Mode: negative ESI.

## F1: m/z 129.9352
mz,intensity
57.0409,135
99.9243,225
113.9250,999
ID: Reads as inorganic or metal-containing ion. A better scan would help confirm this. Retention time: 2.8 min. CE 21.5.

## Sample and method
Species: Solanum lycopersicum
Mass spectrometer: Thermo Q Exactive Plus Orbitrap
Material: roots
Extract: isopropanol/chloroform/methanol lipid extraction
Treatment: control (no waterlogging)
Method: C30 reversed phase, negative mode
Strain: Moneymaker
Study: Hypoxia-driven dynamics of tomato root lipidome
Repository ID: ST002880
